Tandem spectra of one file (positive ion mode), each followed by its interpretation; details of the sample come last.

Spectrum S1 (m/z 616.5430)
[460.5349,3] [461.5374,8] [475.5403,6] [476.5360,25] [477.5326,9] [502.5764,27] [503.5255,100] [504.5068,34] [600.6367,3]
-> Reads as inorganic or metal-containing ion. (p = 0.80). Elutes at 1376 s.

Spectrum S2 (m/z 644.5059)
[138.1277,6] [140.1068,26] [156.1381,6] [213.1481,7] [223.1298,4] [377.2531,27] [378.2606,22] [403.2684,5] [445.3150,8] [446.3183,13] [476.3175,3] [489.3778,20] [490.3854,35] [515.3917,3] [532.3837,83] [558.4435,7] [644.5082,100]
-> Candidate ion formulas, none certain: C36H70NO8+ (89% of fragment height). Top candidate: [M+H]+ of C36H69NO8. Assuming C36H70NO8+: main product ions: 532.3837 C28H54NO8+, 489.3778 C27H53O7+, 445.3150 C24H45O7+, 403.2684 C21H39O7+, 377.2531 C19H37O7+, 213.1481 C12H21O3+, 156.1381 C9H18NO+, 140.1068 C8H14NO+, 138.1277 C9H16N+. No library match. Elutes at 1444 s.

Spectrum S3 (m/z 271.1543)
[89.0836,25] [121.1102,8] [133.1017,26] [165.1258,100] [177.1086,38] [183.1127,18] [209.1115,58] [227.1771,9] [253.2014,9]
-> Composition C14H23O5+; not identified further. This scan alone may not settle the call. Much of the strong signal is not assigned to this ion. Elutes at 981 s.

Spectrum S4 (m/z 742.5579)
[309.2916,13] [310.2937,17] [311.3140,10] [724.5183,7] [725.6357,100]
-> Ion formula probably C38H78NO12+. The selected precursor is its M+2 isotope peak. Elutes at 1547 s.

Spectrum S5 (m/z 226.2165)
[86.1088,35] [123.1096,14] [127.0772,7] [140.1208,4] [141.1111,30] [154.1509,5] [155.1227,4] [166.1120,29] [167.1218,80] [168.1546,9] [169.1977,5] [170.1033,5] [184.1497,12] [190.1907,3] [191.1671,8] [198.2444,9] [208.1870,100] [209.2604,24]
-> Ion formula probably C14H28NO+. This scan alone may not settle the call. Much of the strong signal is not assigned to this ion. Elutes at 1099 s.

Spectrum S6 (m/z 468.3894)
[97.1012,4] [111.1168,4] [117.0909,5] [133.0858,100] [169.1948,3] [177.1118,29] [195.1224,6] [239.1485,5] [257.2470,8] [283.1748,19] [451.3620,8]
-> [M+NH4]+ of C24H50O7; a weak lead is Hexaethylene glycol monododecyl ether, CCCCCCCCCCCCOCCOCCOCCOCCOCCOCCO or something close to it. (p = 0.52). Elutes at 1216 s.
Chance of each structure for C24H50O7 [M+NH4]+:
Hexaethylene glycol monododecyl ether, CCCCCCCCCCCCOCCOCCOCCOCCOCCOCCO, p=34%
not listed, p=66%
Peak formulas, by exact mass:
m/z 97.1012 C7H13+
m/z 111.1168 C8H15+
m/z 117.0909 C6H13O2+
m/z 195.1224 C8H19O5+
m/z 239.1485 C10H23O6+
m/z 257.2470 C16H33O2+
m/z 283.1748 C12H27O7+
m/z 451.3620 C24H51O7+ loss of NH3

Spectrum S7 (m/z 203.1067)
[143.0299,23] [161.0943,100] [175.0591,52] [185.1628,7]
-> Ion formula probably C13H15O2+. (p = 0.62). Elutes at 765 s.
Chance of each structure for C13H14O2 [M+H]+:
octadecanoyl-[ACP], C=C(C)C1Cc2cc(C(C)=O)ccc2O1, p=30%
CC(=O)c1ccc2c(c1)C=CC(C)(C)O2, p=4%
not listed, p=66%
Peak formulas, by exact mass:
m/z 161.0943 C11H13O+ loss of C2H2O

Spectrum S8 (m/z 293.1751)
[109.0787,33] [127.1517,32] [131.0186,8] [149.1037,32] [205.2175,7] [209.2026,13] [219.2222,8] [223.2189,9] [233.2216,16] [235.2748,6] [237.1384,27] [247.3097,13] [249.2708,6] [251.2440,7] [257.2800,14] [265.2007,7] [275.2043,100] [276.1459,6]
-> Composition C17H25O4+; not identified further. This scan alone may not settle the call. Much of the strong signal is not assigned to this ion. Elutes at 811 s.

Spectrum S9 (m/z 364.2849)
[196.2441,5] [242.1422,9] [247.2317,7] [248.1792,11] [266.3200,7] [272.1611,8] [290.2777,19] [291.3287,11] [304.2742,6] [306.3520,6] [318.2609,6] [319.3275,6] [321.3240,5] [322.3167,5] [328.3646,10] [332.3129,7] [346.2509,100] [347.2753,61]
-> Ion formula probably C22H38NO3+. This scan alone may not settle the call. (p = 0.83). Elutes at 766 s.

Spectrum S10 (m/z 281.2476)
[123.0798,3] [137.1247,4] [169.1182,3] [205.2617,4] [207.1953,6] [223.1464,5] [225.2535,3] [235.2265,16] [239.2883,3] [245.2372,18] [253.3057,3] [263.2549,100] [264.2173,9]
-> Composition C18H33O2+; not identified further. This scan alone may not settle the call. Much of the strong signal is not assigned to this ion. Elutes at 1096 s.

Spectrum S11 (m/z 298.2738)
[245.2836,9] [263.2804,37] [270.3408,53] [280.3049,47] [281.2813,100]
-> Composition C18H36NO2+; not identified further. This scan alone may not settle the call. Much of the strong signal is not assigned to this ion. Elutes at 1076 s.

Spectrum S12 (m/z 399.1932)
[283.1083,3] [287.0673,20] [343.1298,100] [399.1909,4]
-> Losses from the precursor: C4H8 to 343.1298. Candidate ion formulas, none certain: C22H27N2O5+ (100% of fragment height). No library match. Elutes at 821 s.

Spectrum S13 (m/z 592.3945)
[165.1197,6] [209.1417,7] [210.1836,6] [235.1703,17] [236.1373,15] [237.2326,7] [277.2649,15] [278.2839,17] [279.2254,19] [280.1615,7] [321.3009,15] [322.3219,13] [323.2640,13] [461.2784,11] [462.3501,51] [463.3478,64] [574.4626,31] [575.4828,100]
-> Ion formula probably C30H56NO10+. The selected precursor is its M+2 isotope peak. Elutes at 1025 s.

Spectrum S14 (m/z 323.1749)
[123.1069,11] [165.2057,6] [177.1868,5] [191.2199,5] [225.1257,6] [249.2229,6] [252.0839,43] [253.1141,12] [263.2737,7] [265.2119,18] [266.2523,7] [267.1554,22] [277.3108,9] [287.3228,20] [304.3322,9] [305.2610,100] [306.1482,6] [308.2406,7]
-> Composition C20H23N2O2+; not identified further. This scan alone may not settle the call. Elutes at 1187 s.

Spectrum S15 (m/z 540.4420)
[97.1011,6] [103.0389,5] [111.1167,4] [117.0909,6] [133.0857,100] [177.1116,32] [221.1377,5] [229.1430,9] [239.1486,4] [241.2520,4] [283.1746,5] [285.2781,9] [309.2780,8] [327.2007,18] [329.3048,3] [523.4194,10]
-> [M+NH4]+ of C28H58O8; a weak lead is CCCCCCCCCCCCCCOCCOCCOCCOCCOCCOCCOCCO or something close to it. (p = 0.53). Elutes at 1470 s.
Chance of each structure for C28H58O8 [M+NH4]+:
CCCCCCCCCCCCCCOCCOCCOCCOCCOCCOCCOCCO, p=53%
not listed, p=47%
Peak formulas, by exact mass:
m/z 97.1011 C7H13+
m/z 103.0389 C4H7O3+
m/z 111.1167 C8H15+
m/z 117.0909 C6H13O2+
m/z 229.1430 C12H21O4+
m/z 283.1746 C12H27O7+
m/z 285.2781 C18H37O2+
m/z 327.2007 C14H31O8+
m/z 523.4194 C28H59O8+ loss of NH3

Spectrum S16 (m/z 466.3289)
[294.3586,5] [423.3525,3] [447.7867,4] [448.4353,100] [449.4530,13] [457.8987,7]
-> Composition C23H49NO6P+; not identified further. This scan alone may not settle the call. Much of the strong signal is not assigned to this ion. Elutes at 1701 s.

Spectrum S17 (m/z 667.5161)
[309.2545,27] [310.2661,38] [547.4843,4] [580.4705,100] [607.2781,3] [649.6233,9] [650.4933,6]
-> Candidate ion formulas, none certain: C45H67N2O2+ (57% of fragment height); C40H67N4O4+ (60% of fragment height). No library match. Elutes at 1702 s.

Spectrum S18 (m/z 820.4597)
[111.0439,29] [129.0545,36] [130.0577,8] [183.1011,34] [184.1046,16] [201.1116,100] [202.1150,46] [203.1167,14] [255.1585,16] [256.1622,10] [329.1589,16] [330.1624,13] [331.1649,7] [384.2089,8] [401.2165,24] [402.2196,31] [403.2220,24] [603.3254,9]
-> Ion formula probably C40H68NO16+. The selected precursor is its M+2 isotope peak. (p = 0.57). Elutes at 713 s.

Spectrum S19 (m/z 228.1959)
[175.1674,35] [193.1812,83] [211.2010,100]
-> Ion C13H26NO2+, likely [M+H]+ of C13H25NO2; structure open. This scan alone may not settle the call. (p = 0.90). Elutes at 1351 s.
Chance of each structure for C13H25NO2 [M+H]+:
13-aminotridec-8-enoic acid, NCCCCC=CCCCCCCC(=O)O, p=46%
not listed, p=54%
Peak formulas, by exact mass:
m/z 175.1674 C10H23O2+ loss of C3H3N

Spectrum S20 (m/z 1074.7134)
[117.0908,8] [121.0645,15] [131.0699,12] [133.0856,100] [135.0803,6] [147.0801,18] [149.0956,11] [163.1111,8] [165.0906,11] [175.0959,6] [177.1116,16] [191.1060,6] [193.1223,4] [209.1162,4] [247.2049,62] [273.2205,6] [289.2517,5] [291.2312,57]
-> Ion formula probably C53H104NO20+. (p = 0.53). Elutes at 932 s.
Chance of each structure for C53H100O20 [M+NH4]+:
CCCCCCCCCc1ccc(OCCOCCOCCOCCOCCOCCOCCOCCOCCOCCOCCOCCOCCOCCOCCOCCOCCOCCOCCO)cc1, p=39%
not listed, p=61%
Peak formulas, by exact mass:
m/z 117.0908 C6H13O2+
m/z 121.0645 C8H9O+
m/z 131.0699 C6H11O3+
m/z 133.0856 C6H13O3+
m/z 135.0803 C9H11O+
m/z 147.0801 C10H11O+
m/z 149.0956 C10H13O+
m/z 163.1111 C11H15O+
m/z 165.0906 C10H13O2+
m/z 175.0959 C8H15O4+
m/z 177.1116 C8H17O4+
m/z 191.1060 C12H15O2+
m/z 247.2049 C17H27O+
m/z 273.2205 C19H29O+
m/z 289.2517 C20H33O+
m/z 291.2312 C19H31O2+

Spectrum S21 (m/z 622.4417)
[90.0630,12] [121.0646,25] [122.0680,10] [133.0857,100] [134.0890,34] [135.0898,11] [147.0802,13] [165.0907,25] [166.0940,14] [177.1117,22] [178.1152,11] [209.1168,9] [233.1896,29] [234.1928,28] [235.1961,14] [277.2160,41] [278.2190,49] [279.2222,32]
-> Ion formula probably C32H62NO10+. The selected precursor is its M+2 isotope peak. (p = 0.59). Elutes at 886 s.

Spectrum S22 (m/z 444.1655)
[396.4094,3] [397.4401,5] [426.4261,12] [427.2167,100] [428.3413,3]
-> Composition C23H26NO8+; not identified further. This scan alone may not settle the call. Much of the strong signal is not assigned to this ion. Elutes at 734 s.

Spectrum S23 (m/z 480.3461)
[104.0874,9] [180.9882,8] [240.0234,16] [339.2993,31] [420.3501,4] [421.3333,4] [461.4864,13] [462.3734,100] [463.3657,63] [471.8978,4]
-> Composition C24H51NO6P+; not identified further. This scan alone may not settle the call. Elutes at 1362 s.

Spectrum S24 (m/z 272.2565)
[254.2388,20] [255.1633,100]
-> Ion formula probably C16H34NO2+. Much of the strong signal is not assigned to this ion. Elutes at 1464 s.

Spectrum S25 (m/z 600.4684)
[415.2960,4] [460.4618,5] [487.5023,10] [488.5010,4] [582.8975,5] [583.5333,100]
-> Composition C30H66NO10+; not identified further. This scan alone may not settle the call. Much of the strong signal is not assigned to this ion. Elutes at 1156 s.

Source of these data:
Organism: Homo sapiens
Mass spectrometer: LTQ Orbitrap Velos
Study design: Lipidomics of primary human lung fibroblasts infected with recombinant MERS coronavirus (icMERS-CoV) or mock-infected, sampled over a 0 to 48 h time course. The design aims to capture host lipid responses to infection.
Treatment: mock infection (control)
Time: 24 h
Material: primary lung fibroblasts
Method: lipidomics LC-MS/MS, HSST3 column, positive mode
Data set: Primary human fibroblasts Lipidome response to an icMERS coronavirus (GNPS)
